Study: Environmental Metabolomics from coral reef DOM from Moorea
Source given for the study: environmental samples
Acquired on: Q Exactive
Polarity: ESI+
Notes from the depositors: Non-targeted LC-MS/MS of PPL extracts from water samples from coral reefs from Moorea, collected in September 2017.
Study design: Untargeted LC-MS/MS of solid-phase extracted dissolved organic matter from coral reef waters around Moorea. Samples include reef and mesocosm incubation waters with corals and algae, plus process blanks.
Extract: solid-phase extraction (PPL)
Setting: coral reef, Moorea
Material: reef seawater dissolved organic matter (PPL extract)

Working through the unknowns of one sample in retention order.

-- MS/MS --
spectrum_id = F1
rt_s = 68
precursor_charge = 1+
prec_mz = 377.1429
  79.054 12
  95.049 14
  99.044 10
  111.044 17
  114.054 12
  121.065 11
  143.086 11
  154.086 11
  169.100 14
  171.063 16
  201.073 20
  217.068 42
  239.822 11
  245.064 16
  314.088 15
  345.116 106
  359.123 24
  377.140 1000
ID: Small ions: 143.086 C11H11+, 121.065 C8H9O+, 99.044 C5H7O2+, 79.054 C6H7+.

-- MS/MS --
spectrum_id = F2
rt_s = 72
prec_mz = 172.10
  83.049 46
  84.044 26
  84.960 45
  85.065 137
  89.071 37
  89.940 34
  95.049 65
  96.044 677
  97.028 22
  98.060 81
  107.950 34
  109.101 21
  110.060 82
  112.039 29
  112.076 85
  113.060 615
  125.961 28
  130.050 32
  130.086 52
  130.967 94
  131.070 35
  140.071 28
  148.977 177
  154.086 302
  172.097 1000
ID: No annotation.

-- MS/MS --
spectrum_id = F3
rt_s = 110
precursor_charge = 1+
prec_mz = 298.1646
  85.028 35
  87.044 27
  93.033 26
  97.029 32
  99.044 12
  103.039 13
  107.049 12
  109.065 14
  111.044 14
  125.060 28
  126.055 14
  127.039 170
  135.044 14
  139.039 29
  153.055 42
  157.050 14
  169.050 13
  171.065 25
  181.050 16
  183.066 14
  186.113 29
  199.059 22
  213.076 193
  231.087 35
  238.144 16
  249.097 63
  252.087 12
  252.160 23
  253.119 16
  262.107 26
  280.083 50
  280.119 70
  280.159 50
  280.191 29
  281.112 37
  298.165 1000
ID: Small ions: 153.055 C8H9O3+, 139.039 C7H7O3+, 127.039 C6H7O3+, 125.060 C7H9O2+, 111.044 C6H7O2+, 103.039 C4H7O3+, 99.044 C5H7O2+, 97.029 C5H5O2+, 87.044 C4H7O2+, 85.028 C4H5O2+.

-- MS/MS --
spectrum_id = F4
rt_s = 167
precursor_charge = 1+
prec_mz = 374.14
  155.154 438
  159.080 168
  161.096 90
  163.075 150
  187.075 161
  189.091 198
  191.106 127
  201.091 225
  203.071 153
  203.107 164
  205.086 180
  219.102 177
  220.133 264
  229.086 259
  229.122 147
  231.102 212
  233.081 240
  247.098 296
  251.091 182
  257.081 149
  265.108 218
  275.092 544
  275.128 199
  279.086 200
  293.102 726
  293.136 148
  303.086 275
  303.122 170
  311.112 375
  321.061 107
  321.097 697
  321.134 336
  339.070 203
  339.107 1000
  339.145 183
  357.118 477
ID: Reads as calcium adduct ion (CaC16H29NO4Cl+). Confidence 0.71.

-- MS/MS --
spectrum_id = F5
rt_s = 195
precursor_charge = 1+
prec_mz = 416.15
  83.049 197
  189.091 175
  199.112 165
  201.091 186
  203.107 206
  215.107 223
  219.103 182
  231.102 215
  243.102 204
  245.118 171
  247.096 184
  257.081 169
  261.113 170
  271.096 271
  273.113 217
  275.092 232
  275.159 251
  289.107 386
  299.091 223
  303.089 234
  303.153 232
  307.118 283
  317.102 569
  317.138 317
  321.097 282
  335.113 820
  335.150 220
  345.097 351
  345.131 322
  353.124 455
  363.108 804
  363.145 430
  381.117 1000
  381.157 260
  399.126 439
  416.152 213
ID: Small ions: 83.049 C5H7O+.

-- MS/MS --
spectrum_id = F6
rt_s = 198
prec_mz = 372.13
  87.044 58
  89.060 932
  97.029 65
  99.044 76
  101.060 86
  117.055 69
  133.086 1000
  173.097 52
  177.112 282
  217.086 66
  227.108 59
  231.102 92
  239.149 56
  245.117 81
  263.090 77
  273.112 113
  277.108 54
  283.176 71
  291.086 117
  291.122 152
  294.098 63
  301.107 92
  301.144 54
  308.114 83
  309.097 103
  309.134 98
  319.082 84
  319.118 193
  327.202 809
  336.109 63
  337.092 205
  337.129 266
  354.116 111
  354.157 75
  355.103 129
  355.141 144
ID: Small ions: 133.086 C6H13O3+, 117.055 C5H9O3+, 101.060 C5H9O2+, 99.044 C5H7O2+, 97.029 C5H5O2+, 89.060 C4H9O2+, 87.044 C4H7O2+.

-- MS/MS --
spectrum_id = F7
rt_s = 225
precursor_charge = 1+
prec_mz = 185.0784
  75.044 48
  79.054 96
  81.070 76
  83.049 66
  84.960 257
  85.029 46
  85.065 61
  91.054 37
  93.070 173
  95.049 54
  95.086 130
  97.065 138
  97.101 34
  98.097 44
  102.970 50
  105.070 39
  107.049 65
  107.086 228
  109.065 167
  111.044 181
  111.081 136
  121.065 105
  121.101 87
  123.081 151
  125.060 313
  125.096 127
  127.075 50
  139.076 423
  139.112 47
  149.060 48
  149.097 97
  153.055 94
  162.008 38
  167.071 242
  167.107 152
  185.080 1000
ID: Small ions: 111.044 C6H7O2+, 85.065 C5H9O+, 75.044 C3H7O2+.

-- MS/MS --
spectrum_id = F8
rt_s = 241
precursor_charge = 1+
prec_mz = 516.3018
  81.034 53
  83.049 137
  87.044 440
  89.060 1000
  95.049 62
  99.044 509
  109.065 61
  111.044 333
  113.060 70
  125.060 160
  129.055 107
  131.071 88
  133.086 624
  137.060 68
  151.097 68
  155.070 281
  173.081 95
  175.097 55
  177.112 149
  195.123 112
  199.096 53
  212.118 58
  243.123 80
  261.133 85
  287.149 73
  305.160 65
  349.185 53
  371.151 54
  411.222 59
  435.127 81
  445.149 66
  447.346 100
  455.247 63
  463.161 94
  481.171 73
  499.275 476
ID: Small ions: 155.070 C8H11O3+, 133.086 C6H13O3+, 131.071 C6H11O3+, 129.055 C6H9O3+, 125.060 C7H9O2+, 113.060 C6H9O2+, 111.044 C6H7O2+, 109.065 C7H9O+, 99.044 C5H7O2+, 95.049 C6H7O+, 89.060 C4H9O2+, 87.044 C4H7O2+, 83.049 C5H7O+, 81.034 C5H5O+.

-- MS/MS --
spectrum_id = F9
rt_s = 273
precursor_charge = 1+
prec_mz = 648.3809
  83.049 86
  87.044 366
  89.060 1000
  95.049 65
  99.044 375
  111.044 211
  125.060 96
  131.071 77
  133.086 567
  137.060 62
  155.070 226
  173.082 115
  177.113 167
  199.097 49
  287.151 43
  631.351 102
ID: Small ions: 155.070 C8H11O3+, 133.086 C6H13O3+, 131.071 C6H11O3+, 125.060 C7H9O2+, 111.044 C6H7O2+, 99.044 C5H7O2+, 95.049 C6H7O+, 89.060 C4H9O2+, 87.044 C4H7O2+, 83.049 C5H7O+.

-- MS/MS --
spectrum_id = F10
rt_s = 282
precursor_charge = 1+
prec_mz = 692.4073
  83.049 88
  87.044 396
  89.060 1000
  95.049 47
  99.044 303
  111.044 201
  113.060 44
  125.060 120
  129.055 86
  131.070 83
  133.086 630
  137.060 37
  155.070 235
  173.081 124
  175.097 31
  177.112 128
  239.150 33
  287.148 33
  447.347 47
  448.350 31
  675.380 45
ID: Small ions: 133.086 C6H13O3+, 129.055 C6H9O3+, 125.060 C7H9O2+, 111.044 C6H7O2+, 99.044 C5H7O2+, 89.060 C4H9O2+, 87.044 C4H7O2+, 83.049 C5H7O+.

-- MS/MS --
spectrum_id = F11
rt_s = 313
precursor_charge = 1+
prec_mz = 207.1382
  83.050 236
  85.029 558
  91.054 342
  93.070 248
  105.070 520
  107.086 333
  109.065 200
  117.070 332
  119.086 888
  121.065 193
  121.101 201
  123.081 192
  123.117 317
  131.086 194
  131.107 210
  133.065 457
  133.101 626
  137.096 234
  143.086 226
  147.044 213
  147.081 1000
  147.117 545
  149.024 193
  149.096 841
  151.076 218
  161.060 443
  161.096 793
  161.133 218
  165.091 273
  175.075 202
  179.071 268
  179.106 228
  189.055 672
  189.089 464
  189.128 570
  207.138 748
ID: Small ions: 161.133 C12H17+, 149.096 C10H13O+, 147.117 C11H15+, 137.096 C9H13O+, 133.101 C10H13+, 131.086 C10H11+, 123.117 C9H15+, 123.081 C8H11O+, 121.101 C9H13+, 121.065 C8H9O+, 119.086 C9H11+, 117.070 C9H9+, 109.065 C7H9O+, 107.086 C8H11+, 105.070 C8H9+, 93.070 C7H9+, 91.054 C7H7+, 85.029 C4H5O2+, 83.050 C5H7O+.

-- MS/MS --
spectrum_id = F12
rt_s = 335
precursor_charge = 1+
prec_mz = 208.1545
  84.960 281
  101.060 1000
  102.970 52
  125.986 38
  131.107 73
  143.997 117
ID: Small ions: 131.107 C7H15O2+.

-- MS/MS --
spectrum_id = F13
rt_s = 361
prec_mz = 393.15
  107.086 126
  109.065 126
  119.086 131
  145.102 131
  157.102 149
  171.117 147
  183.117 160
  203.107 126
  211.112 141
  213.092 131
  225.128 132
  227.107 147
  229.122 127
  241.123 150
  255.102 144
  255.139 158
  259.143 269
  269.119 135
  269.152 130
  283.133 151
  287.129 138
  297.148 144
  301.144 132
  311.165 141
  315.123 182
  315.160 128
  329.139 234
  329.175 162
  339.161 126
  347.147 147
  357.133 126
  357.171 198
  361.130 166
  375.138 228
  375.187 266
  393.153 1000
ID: Reads as calcium adduct ion (CaC15H31NO6S+). Confidence 0.52.

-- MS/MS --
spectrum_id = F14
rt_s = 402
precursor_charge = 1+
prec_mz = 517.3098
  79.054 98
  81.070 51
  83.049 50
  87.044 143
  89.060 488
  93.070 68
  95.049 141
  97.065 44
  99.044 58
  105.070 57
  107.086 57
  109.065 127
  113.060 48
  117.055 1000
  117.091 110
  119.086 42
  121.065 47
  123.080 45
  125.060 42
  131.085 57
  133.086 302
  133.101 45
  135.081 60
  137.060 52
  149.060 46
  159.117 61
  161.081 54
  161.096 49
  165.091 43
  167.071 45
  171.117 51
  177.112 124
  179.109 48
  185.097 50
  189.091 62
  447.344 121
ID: Small ions: 171.117 C13H15+, 159.117 C12H15+, 135.081 C9H11O+, 133.086 C6H13O3+, 131.085 C10H11+, 117.091 C6H13O2+, 117.055 C5H9O3+, 109.065 C7H9O+, 107.086 C8H11+, 105.070 C8H9+, 95.049 C6H7O+, 93.070 C7H9+, 89.060 C4H9O2+, 87.044 C4H7O2+, 81.070 C6H9+, 79.054 C6H7+.

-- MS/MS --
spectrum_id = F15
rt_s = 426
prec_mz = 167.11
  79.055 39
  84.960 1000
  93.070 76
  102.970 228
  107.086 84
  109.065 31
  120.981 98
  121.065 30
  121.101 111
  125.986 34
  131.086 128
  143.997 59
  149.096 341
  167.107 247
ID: Unknown.

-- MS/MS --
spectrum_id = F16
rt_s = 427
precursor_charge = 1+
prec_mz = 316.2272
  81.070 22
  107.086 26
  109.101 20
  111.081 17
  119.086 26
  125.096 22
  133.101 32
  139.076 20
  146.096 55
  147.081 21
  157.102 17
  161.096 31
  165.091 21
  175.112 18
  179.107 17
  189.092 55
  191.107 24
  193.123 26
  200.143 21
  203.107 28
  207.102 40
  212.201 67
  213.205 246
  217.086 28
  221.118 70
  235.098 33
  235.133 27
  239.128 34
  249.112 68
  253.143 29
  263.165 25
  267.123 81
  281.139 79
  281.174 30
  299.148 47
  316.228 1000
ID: Small ions: 157.102 C12H13+, 146.096 C10H12N+, 133.101 C10H13+, 125.096 C8H13O+, 119.086 C9H11+, 111.081 C7H11O+, 109.101 C8H13+, 107.086 C8H11+, 81.070 C6H9+.
